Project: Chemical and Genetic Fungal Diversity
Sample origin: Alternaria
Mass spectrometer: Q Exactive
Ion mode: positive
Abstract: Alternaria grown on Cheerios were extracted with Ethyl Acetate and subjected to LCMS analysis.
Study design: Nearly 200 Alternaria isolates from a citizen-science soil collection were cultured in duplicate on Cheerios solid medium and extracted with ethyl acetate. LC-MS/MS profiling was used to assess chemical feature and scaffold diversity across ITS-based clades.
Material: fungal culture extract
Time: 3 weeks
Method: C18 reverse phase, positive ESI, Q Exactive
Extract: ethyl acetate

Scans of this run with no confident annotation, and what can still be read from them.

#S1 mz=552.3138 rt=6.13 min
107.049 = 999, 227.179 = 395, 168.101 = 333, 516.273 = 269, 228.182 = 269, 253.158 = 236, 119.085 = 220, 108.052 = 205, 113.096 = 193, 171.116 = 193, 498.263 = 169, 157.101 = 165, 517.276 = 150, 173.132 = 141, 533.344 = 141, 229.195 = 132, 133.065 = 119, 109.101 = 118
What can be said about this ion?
Mass differences fit H2O + NH3 to 517.276. Low-mass fragments fit 173.132 C13H17+, 171.116 C13H15+, 157.101 C12H13+, 119.085 C9H11+, 113.096 C7H13O+, 109.101 C8H13+, 107.049 C7H7O+. No formula scored well. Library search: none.

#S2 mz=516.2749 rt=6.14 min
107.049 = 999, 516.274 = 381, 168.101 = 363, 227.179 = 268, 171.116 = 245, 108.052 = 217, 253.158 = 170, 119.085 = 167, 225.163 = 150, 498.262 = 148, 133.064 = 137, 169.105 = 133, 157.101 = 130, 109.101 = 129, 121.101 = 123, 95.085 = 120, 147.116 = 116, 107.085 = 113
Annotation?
Ion C32H38NO5+, likely [M+H]+ of C32H37NO5; structure open. (p = 0.82).
Peak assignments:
- m/z 95.085 C7H11+
- m/z 107.049 C7H7O+
- m/z 107.085 C8H11+
- m/z 109.101 C8H13+
- m/z 119.085 C9H11+
- m/z 133.064 C9H9O+
- m/z 157.101 C12H13+
- m/z 168.101 C9H14NO2+
- m/z 171.116 C13H15+
- m/z 225.163 C17H21+
- m/z 227.179 C17H23+
- m/z 253.158 C18H21O+
- m/z 498.262 C32H36NO4+ (loss of H2O)
- m/z 516.274 precursor

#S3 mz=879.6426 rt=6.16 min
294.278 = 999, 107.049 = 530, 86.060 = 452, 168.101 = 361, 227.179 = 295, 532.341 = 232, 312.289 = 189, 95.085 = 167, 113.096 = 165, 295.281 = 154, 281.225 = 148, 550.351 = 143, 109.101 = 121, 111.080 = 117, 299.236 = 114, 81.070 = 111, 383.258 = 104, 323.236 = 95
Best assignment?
Low-mass fragments fit 113.096 C7H13O+, 111.080 C7H11O+, 109.101 C8H13+, 107.049 C7H7O+, 95.085 C7H11+, 86.060 C4H8NO+, 81.070 C6H9+. No formula scored well. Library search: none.

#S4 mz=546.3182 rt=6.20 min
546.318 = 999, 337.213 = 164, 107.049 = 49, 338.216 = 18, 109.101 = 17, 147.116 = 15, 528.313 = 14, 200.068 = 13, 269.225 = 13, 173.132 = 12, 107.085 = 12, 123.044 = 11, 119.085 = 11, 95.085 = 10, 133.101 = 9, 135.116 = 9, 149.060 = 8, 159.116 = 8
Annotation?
Composition C34H44NO5+; not identified further. This scan alone may not settle the call.

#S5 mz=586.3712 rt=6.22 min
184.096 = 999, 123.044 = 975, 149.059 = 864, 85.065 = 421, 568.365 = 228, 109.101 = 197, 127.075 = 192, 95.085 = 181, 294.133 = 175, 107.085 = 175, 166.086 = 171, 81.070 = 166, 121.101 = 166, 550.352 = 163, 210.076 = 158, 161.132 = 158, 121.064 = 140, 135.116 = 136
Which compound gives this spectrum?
Tentative composition C34H52NO7+. (p = 0.83).
Peak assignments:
- m/z 81.070 C6H9+
- m/z 85.065 C5H9O+
- m/z 95.085 C7H11+
- m/z 107.085 C8H11+
- m/z 109.101 C8H13+
- m/z 121.064 C8H9O+
- m/z 123.044 C7H7O2+
- m/z 127.075 C7H11O2+
- m/z 135.116 C10H15+
- m/z 149.059 C9H9O2+
- m/z 161.132 C12H17+
- m/z 166.086 C9H12NO2+
- m/z 184.096 C9H14NO3+
- m/z 210.076 C10H12NO4+
- m/z 294.133 C15H20NO5+
- m/z 550.352 C34H48NO5+ (loss of 2 H2O)

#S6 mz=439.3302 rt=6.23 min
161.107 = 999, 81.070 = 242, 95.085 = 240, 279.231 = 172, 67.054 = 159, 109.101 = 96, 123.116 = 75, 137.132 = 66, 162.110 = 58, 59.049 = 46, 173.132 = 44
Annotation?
Tentative composition C28H43N2O2+. (p = 0.50).
Peak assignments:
- m/z 59.049 C3H7O+
- m/z 67.054 C5H7+
- m/z 81.070 C6H9+
- m/z 95.085 C7H11+
- m/z 109.101 C8H13+
- m/z 123.116 C9H15+
- m/z 137.132 C10H17+
- m/z 161.107 C10H13N2+
- m/z 173.132 C13H17+
- m/z 279.231 C18H31O2+

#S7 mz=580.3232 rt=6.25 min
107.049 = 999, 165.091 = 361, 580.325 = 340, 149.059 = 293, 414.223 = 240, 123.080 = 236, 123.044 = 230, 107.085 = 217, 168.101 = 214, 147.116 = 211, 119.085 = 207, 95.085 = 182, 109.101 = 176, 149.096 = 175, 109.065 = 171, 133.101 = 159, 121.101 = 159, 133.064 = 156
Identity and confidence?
Ion C32H47NNaO7+, likely [M+Na]+ of C32H47NO7; structure open. This scan alone may not settle the call. (p = 0.81).
Peak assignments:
- m/z 95.085 C7H11+
- m/z 107.049 C7H7O+
- m/z 107.085 C8H11+
- m/z 109.065 C7H9O+
- m/z 109.101 C8H13+
- m/z 119.085 C9H11+
- m/z 123.044 C7H7O2+
- m/z 123.080 C8H11O+
- m/z 133.064 C9H9O+
- m/z 149.059 C9H9O2+
- m/z 149.096 C10H13O+
- m/z 165.091 C10H13O2+
- m/z 168.101 C9H14NO2+
- m/z 414.223 C22H33NNaO5+
- m/z 580.325 precursor

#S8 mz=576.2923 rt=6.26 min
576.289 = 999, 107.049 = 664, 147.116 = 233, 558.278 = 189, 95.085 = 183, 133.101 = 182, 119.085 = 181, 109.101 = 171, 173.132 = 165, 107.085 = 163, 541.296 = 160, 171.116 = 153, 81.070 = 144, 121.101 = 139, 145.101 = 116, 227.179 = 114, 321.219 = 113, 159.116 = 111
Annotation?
Low-mass fragments fit 173.132 C13H17+, 171.116 C13H15+, 159.116 C12H15+, 145.101 C11H13+, 119.085 C9H11+, 109.101 C8H13+, 107.085 C8H11+, 107.049 C7H7O+, 95.085 C7H11+, 81.070 C6H9+. Formula candidates: C27H47NO10P+ (score 0.47, explains 90%); C34H42NO7+ (score 0.25, explains 90%); C26H46N3O9S+ (score 0.14, explains 95%). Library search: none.
